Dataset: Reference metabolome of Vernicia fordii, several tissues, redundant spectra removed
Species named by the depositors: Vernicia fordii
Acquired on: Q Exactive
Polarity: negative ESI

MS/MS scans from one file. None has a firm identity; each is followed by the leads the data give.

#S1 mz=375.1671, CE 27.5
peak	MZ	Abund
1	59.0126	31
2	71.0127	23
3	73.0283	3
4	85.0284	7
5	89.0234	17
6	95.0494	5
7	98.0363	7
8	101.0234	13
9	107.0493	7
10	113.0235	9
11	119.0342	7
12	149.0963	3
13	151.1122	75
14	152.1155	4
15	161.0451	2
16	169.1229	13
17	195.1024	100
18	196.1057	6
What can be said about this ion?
Fragments with one fitting formula: 98.0363 C3H4N3O-. Candidate ion formulas, none certain: C18H23N4O5- (score 0.33, explains 86%). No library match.

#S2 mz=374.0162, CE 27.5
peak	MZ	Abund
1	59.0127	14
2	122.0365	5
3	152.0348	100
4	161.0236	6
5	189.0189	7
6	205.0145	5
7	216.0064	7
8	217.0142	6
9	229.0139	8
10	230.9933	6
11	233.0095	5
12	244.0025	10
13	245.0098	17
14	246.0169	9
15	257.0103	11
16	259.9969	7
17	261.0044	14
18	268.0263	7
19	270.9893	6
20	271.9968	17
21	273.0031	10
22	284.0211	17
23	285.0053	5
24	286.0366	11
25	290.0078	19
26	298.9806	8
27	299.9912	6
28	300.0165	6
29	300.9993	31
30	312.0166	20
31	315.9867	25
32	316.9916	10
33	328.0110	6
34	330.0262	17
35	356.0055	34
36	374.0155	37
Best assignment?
Losses from the precursor: H2O to 356.0055, CO2 to 330.0262. Fragments with one fitting formula: 122.0365 C5H4N3O-. Formula: undetermined. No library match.

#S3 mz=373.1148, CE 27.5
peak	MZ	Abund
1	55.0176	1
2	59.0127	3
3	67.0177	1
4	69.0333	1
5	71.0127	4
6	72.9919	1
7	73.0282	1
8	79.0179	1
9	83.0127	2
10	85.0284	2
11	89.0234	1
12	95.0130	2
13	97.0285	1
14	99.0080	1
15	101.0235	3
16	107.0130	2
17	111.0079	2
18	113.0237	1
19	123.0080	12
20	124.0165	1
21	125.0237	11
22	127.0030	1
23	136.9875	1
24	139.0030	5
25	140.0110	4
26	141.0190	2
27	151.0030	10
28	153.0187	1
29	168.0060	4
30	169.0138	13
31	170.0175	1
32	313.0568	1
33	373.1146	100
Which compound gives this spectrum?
Candidate ion formulas, none certain: C17H17N4O6- (score 0.27, explains 92%). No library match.

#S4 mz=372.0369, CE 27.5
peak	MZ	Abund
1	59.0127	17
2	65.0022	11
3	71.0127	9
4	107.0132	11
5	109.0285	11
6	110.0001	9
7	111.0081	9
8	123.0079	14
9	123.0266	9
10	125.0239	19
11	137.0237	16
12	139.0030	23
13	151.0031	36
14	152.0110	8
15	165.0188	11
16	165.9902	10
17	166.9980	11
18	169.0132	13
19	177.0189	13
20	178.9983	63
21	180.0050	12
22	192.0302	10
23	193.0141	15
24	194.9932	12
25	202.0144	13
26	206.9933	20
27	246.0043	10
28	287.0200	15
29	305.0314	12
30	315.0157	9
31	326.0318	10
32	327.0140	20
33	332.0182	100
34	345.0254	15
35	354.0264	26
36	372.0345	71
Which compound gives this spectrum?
Losses from the precursor: H2O to 354.0264, HCN to 345.0254, CH2O2 to 326.0318. Candidate ion formulas, none certain: C9H16N3O9P2- (score 0.23, explains 90%). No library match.

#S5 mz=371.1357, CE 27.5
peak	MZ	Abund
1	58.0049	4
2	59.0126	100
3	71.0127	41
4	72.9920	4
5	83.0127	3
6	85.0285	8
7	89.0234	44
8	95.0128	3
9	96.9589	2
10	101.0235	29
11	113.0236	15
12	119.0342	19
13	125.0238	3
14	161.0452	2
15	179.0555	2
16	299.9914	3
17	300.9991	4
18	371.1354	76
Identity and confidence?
Candidate ion formulas, none certain: C18H19N4O5- (score 0.45, explains 84%). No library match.

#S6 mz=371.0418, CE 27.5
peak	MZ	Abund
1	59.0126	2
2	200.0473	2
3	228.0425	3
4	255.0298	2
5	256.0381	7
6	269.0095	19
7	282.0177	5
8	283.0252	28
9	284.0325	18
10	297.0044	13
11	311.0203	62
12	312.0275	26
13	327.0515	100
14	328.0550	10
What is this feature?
Losses from the precursor: CO2 to 327.0515, C2H4O2 to 311.0203. Candidate ion formulas, none certain: C18H11O9- (score 0.46, explains 82%). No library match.

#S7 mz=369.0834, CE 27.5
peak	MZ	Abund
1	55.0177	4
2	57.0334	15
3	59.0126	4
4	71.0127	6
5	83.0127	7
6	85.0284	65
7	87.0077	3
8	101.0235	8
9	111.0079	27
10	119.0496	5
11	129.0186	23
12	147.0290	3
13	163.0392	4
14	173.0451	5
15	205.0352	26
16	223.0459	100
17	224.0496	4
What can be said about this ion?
Formula: undetermined. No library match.

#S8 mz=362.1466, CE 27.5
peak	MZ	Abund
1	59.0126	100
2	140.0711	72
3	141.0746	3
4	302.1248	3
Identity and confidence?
Formula: undetermined. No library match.
